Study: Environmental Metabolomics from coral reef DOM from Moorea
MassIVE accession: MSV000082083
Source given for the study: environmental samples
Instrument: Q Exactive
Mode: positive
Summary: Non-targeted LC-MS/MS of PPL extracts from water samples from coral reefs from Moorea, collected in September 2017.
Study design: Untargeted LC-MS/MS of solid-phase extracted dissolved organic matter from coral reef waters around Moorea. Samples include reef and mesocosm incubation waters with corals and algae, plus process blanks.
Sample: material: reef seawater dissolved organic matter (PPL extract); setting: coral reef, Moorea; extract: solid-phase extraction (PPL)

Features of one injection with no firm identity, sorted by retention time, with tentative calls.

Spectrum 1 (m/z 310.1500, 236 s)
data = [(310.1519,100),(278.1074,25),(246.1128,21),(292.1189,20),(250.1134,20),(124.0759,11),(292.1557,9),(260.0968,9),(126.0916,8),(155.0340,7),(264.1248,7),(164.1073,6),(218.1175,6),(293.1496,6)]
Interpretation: Composition C12H24NO8+; not identified further. A better scan would help confirm this.

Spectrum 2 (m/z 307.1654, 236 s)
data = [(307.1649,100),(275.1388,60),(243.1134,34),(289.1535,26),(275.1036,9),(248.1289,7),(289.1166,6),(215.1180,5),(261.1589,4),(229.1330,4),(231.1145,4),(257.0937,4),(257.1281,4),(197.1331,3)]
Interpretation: Best ion formula, uncertain: C16H23N2O4+. Confidence 0.52.
Peak assignments: 307.1649 = C16H23N2O4+ precursor; 275.1388 = C15H19N2O3+ loss of CH4O; 257.1281 = C15H17N2O2+ loss of CH6O2; 248.1289 = C14H18NO3+ loss of C2H5NO; 243.1134 = C14H15N2O2+ loss of C2H8O2; 229.1330 = C14H17N2O+ loss of C2H6O3; 215.1180 = C13H15N2O+ loss of C3H8O3; 197.1331 = C15H17+

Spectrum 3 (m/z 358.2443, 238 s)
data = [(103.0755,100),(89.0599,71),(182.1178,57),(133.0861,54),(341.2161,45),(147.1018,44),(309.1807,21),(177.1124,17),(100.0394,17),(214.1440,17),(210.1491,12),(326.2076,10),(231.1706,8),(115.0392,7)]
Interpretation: Best ion formula, uncertain: C15H36NO8+. Confidence 0.79.
Peak assignments: 210.1491 = C12H20NO2+; 182.1178 = C10H16NO2+; 177.1124 = C8H17O4+; 147.1018 = C7H15O3+; 133.0861 = C6H13O3+; 115.0392 = C5H7O3+; 103.0755 = C5H11O2+; 89.0599 = C4H9O2+

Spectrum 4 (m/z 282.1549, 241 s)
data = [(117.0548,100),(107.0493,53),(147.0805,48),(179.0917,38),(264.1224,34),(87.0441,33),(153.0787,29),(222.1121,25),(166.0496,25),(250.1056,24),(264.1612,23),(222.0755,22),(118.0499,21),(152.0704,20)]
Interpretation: Low-mass fragments fit 118.0499 C4H8NO3+, 117.0548 C5H9O3+, 87.0441 C4H7O2+. Formula candidates: C11H24NO7+ (53% of fragment height). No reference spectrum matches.

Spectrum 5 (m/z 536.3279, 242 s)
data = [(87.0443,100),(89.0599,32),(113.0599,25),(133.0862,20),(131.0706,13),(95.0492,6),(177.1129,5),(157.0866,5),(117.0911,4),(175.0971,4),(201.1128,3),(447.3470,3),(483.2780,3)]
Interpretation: Ion C22H50NO13+, likely [M+NH4]+ of C22H46O13; structure open. Class: Organooxygen compounds. Confidence 0.84.
Peak assignments: 177.1129 = C8H17O4+; 157.0866 = C8H13O3+; 133.0862 = C6H13O3+; 131.0706 = C6H11O3+; 113.0599 = C6H9O2+; 95.0492 = C6H7O+; 89.0599 = C4H9O2+; 87.0443 = C4H7O2+

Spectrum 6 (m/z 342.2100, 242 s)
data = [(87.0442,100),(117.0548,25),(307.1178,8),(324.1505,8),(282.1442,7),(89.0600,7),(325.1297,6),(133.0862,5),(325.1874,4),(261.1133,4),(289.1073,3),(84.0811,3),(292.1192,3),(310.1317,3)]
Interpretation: Formula candidates: C18H32NO3S+ (48% of fragment height). If right, neutral C18H31NO3S, [M+H]+. Assuming C18H32NO3S+: assigned ions: 117.0548 C5H9O3+, 87.0442 C4H7O2+. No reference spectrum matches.

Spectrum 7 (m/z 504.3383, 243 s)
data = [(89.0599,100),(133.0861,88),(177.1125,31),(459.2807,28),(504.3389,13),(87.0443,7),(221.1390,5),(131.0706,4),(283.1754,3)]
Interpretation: Tentatively CCOCCOCCOCCOCCOCCOCCOCCOCCOCCOCCO (C22H46O11, [M+NH4]+). Class: Organooxygen compounds. Confidence 0.64.
Peak assignments: 504.3389 = C22H50NO11+ precursor; 459.2807 = C20H43O11+ loss of C2H7N; 221.1390 = C10H21O5+; 177.1125 = C8H17O4+; 133.0861 = C6H13O3+; 89.0599 = C4H9O2+; 87.0443 = C4H7O2+
Possible structures for C22H46O11 [M+NH4]+ (probability): CCOCCOCCOCCOCCOCCOCCOCCOCCOCCOCCO, p=0.64; OCCOCCOCCOCCOCCCCOCCOCCOCCOCCOCCO, p=0.03; not listed, p=0.33

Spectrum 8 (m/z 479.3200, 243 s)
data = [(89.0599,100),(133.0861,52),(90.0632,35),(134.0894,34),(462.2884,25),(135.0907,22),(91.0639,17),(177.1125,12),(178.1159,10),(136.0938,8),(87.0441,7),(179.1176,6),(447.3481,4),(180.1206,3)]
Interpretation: Low-mass fragments fit 133.0861 C6H13O3+, 89.0599 C4H9O2+, 87.0441 C4H7O2+. No formula scored well. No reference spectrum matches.

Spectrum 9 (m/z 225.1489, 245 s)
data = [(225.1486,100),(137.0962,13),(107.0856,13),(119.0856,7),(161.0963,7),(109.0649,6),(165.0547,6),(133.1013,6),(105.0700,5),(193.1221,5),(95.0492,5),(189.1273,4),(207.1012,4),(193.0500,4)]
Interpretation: Ion C13H21O3+, likely [M+H]+ of C13H20O3; structure open. Confidence 0.86.
Peak assignments: 225.1486 = C13H21O3+ precursor; 193.1221 = C12H17O2+ loss of CH4O; 189.1273 = C13H17O+ loss of 2 H2O; 161.0963 = C11H13O+ loss of C2H8O2; 137.0962 = C9H13O+ loss of C4H8O2; 133.1013 = C10H13+ loss of C3H8O3; 119.0856 = C9H11+; 109.0649 = C7H9O+; 107.0856 = C8H11+; 105.0700 = C8H9+; 95.0492 = C6H7O+

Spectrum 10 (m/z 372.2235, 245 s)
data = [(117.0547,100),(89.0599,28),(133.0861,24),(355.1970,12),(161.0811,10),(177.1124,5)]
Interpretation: [M+NH4]+ of C15H30O9, probably COC(=O)COCCOCCOCCOCCOCCOCCO. Class: Carboxylic acids and derivatives. Confidence 0.73.
Peak assignments: 355.1970 = C15H31O9+ loss of NH3; 177.1124 = C8H17O4+ (piece *CCOCCOCCOCCO); 161.0811 = C7H13O4+; 133.0861 = C6H13O3+ (piece *CCOCCOCCO); 117.0547 = C5H9O3+; 89.0599 = C4H9O2+ (piece *CCOCCO)
Possible structures for C15H30O9 [M+NH4]+ (probability): COC(=O)COCCOCCOCCOCCOCCOCCO, p=0.73; O=C(O)CCOCCOCCOCCOCCOCCOCCO, p=0.05; not listed, p=0.22

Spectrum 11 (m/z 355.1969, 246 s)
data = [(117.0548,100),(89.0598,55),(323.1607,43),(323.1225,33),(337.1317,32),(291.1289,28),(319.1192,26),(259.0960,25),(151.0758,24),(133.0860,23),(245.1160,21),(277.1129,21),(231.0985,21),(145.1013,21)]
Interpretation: Composition C15H31O9+; not identified further. A better scan would help confirm this.

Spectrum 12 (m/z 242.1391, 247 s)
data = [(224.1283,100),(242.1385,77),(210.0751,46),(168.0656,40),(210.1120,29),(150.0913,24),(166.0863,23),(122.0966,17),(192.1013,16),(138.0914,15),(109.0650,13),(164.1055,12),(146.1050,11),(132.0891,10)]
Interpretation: Ion C12H20NO4+, likely [M+H]+ of C12H19NO4; structure open. Confidence 0.87.
Peak assignments: 242.1385 = C12H20NO4+ precursor; 224.1283 = C12H18NO3+ loss of H2O; 210.1120 = C11H16NO3+ loss of CH4O; 192.1013 = C11H14NO2+ loss of CH6O2; 168.0656 = C8H10NO3+ loss of C4H10O; 166.0863 = C9H12NO2+ loss of C3H8O2; 150.0913 = C9H12NO+ loss of C3H8O3; 138.0914 = C8H12NO+; 122.0966 = C8H12N+; 109.0650 = C7H9O+

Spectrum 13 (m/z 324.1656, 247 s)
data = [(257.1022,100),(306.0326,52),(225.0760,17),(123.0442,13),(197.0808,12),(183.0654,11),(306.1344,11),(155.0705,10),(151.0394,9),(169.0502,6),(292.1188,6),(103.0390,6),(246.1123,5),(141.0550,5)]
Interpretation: Ion C13H26NO8+, likely [M+NH4]+ of C13H22O8; structure open. A better scan would help confirm this. Confidence 0.89.
Peak assignments: 257.1022 = C12H17O6+ loss of CH9NO2; 225.0760 = C11H13O5+ loss of C2H13NO3; 197.0808 = C10H13O4+; 169.0502 = C8H9O4+; 155.0705 = C8H11O3+; 151.0394 = C8H7O3+; 141.0550 = C7H9O3+; 123.0442 = C7H7O2+; 103.0390 = C4H7O3+

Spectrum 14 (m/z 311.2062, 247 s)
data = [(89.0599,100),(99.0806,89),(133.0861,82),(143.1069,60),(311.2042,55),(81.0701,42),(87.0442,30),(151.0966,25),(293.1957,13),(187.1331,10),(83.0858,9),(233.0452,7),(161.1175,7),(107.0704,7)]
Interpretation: Mass differences fit H2O to 293.1957. Formula candidates: C14H31O7+ (85% of fragment height). If right, neutral C14H30O7, [M+H]+. Assuming C14H31O7+: fragment formulas: 293.1957 C14H29O6+, 161.1175 C8H17O3+, 151.0966 C6H15O4+, 143.1069 C8H15O2+, 133.0861 C6H13O3+, 107.0704 C4H11O3+, 99.0806 C6H11O+, 89.0599 C4H9O2+, 87.0442 C4H7O2+, 83.0858 C6H11+, 81.0701 C6H9+. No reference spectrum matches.

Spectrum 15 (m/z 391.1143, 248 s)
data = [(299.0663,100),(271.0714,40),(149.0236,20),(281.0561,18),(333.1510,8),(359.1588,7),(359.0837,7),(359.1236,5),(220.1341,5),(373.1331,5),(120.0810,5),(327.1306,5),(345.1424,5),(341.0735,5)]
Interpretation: Ion C18H19N2O8+, likely [M+H]+ of C18H18N2O8; structure open. Confidence 0.89.
Peak assignments: 299.0663 = C15H11N2O5+ loss of C3H8O3; 281.0561 = C15H9N2O4+; 271.0714 = C14H11N2O4+; 149.0236 = C8H5O3+; 120.0810 = C8H10N+

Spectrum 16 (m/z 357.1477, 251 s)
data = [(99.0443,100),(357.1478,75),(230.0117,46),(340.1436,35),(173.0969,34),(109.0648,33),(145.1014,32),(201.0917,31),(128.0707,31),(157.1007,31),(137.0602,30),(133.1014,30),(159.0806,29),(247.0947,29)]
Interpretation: Low-mass fragments fit 137.0602 C8H9O2+, 133.1014 C10H13+, 128.0707 C6H10NO2+, 109.0648 C7H9O+, 99.0443 C5H7O2+. No formula scored well. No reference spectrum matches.

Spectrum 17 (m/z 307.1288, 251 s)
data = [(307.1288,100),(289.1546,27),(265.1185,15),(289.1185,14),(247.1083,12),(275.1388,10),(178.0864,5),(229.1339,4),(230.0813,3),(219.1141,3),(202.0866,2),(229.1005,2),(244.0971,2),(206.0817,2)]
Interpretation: Best ion formula, uncertain: C15H19N2O5+. Confidence 0.75.
Peak assignments: 307.1288 = C15H19N2O5+ precursor; 289.1185 = C15H17N2O4+ loss of H2O; 265.1185 = C13H17N2O4+ loss of C2H2O; 247.1083 = C13H15N2O3+ loss of C2H4O2; 244.0971 = C14H14NO3+ loss of CH5NO2; 230.0813 = C13H12NO3+ loss of C2H7NO2; 229.1339 = C14H17N2O+ loss of CH2O4; 206.0817 = C11H12NO3+; 202.0866 = C12H12NO2+; 178.0864 = C10H12NO2+

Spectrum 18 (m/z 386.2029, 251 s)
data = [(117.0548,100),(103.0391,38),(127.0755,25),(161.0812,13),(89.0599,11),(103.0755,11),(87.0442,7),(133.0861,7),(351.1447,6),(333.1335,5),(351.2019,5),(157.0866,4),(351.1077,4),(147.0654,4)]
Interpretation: Best ion formula, uncertain: C15H32NO10+. Confidence 0.64.
Peak assignments: 161.0812 = C7H13O4+; 157.0866 = C8H13O3+; 133.0861 = C6H13O3+; 127.0755 = C7H11O2+; 117.0548 = C5H9O3+; 103.0755 = C5H11O2+; 103.0391 = C4H7O3+; 89.0599 = C4H9O2+; 87.0442 = C4H7O2+

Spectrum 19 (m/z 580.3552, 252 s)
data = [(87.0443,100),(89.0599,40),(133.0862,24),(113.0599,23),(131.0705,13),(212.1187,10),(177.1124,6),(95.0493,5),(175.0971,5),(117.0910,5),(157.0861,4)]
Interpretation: Best ion formula, uncertain: C24H54NO14+. Class: Organooxygen compounds. Confidence 0.66.
Peak assignments: 177.1124 = C8H17O4+; 175.0971 = C8H15O4+; 157.0861 = C8H13O3+; 133.0862 = C6H13O3+; 131.0705 = C6H11O3+; 117.0910 = C6H13O2+; 113.0599 = C6H9O2+; 95.0493 = C6H7O+; 89.0599 = C4H9O2+; 87.0443 = C4H7O2+
Possible structures for C24H50O14 [M+NH4]+ (probability): OCCOCCOCCOCCOCCOCCOCCOCCOCCOCCOCCOCCOO, p=0.20; OCCOCCOCCOCCOCCOCCOOCCOCCOCCOCCOCCOCCO, p=0.04; not listed, p=0.76

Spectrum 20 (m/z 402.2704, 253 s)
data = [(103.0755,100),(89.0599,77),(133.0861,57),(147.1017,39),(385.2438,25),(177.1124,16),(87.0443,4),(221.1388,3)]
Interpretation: [M+NH4]+ of C17H36O9, probably COCCOCCOCCOCCOCCOCCOCCOCCO. Class: Organooxygen compounds. Confidence 0.77.
Peak assignments: 385.2438 = C17H37O9+ loss of NH3; 177.1124 = C8H17O4+; 147.1017 = C7H15O3+ (piece *CCOCCOCCOC); 133.0861 = C6H13O3+; 103.0755 = C5H11O2+ (piece *CCOCCOC); 89.0599 = C4H9O2+
Possible structures for C17H36O9 [M+NH4]+ (probability): COCCOCCOCCOCCOCCOCCOCCOCCO, p=0.77; not listed, p=0.23

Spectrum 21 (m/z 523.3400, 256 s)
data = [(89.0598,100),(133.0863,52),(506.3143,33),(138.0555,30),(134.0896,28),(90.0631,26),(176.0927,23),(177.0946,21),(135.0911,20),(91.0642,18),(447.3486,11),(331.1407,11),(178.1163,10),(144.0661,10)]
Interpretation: Mass differences fit NH3 to 506.3143. Low-mass fragments fit 144.0661 C6H10NO3+, 138.0555 C7H8NO2+, 133.0863 C6H13O3+, 89.0598 C4H9O2+. No formula scored well. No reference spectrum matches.

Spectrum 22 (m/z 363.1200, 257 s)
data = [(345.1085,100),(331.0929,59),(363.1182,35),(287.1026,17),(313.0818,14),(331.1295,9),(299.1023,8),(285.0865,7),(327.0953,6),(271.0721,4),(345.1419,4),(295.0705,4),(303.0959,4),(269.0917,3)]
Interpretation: Mass differences fit H2O to 345.1085, CH4O to 331.0929. Formula candidates: C17H19N2O7+ (74% of fragment height). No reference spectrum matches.

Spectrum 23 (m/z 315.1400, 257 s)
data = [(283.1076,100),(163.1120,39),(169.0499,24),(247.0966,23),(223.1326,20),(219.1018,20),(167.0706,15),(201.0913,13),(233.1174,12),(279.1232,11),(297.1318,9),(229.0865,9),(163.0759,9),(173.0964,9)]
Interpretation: Low-mass fragments fit 163.1120 C11H15O+. No formula scored well. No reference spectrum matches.

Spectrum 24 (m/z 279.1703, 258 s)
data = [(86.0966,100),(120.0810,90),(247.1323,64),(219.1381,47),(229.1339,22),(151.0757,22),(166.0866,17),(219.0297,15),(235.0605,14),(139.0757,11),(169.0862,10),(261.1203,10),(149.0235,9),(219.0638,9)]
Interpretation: Low-mass fragments fit 169.0862 C9H13O3+, 166.0866 C9H12NO2+, 151.0757 C9H11O2+, 139.0757 C8H11O2+, 120.0810 C8H10N+, 86.0966 C5H12N+. No formula scored well. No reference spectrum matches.

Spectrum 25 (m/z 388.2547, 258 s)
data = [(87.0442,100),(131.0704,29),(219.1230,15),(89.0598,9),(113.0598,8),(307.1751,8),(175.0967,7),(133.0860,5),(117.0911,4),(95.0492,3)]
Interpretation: Tentatively Octaethylene glycol, OCCOCCOCCOCCOCCOCCOCCOCCO (C16H34O9, [M+NH4]+). Class: Organooxygen compounds. Confidence 0.59.
Peak assignments: 307.1751 = C14H27O7+ loss of C2H11NO2; 175.0967 = C8H15O4+; 133.0860 = C6H13O3+; 131.0704 = C6H11O3+; 113.0598 = C6H9O2+; 89.0598 = C4H9O2+; 87.0442 = C4H7O2+
Possible structures for C16H34O9 [M+NH4]+ (probability): Octaethylene glycol, OCCOCCOCCOCCOCCOCCOCCOCCO, p=0.59; not listed, p=0.41

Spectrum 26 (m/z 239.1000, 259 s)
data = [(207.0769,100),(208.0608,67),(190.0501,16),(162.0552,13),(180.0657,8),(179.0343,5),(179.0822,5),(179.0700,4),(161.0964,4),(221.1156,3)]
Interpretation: Ion C11H15N2O4+, likely [M+H]+ of C11H14N2O4; structure open. Confidence 0.81.
Peak assignments: 208.0608 = C10H10NO4+ loss of CH5N; 207.0769 = C10H11N2O3+ loss of CH4O; 190.0501 = C10H8NO3+ loss of CH7NO; 180.0657 = C9H10NO3+ loss of C2H5NO; 179.0822 = C9H11N2O2+ loss of C2H4O2; 179.0343 = C9H7O4+ loss of C2H8N2; 162.0552 = C9H8NO2+ loss of C2H7NO2

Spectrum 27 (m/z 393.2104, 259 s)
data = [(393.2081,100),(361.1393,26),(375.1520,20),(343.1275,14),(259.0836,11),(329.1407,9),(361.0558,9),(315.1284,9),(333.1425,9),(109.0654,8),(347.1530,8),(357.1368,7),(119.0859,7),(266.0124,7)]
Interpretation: Best ion formula, uncertain: C16H34NaO9+. Another ion of the same compound would help confirm this.

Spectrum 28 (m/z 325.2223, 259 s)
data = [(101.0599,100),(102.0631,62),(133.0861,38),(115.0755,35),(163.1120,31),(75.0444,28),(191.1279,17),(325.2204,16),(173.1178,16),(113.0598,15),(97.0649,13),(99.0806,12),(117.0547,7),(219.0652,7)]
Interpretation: Ion C15H33O7+, likely [M+H]+ of C15H32O7; structure open. Confidence 0.82.
Peak assignments: 325.2204 = C15H33O7+ precursor; 191.1279 = C9H19O4+; 173.1178 = C9H17O3+; 163.1120 = C11H15O+; 133.0861 = C6H13O3+; 117.0547 = C5H9O3+; 115.0755 = C6H11O2+; 113.0598 = C6H9O2+; 101.0599 = C5H9O2+; 99.0806 = C6H11O+; 97.0649 = C6H9O+; 75.0444 = C3H7O2+

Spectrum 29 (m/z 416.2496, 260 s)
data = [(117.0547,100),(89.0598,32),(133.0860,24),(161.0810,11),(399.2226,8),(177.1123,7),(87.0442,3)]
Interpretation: Tentatively COC(=O)COCCOCCOCCOCCOCCOCCOCCO or a related isomer (C17H34O10, [M+NH4]+). Class: Carboxylic acids and derivatives. Confidence 0.52.
Peak assignments: 399.2226 = C17H35O10+ loss of NH3; 177.1123 = C8H17O4+; 161.0810 = C7H13O4+; 133.0860 = C6H13O3+; 117.0547 = C5H9O3+; 89.0598 = C4H9O2+
Possible structures for C17H34O10 [M+NH4]+ (probability): COC(=O)COCCOCCOCCOCCOCCOCCOCCO, p=0.38; not listed, p=0.62
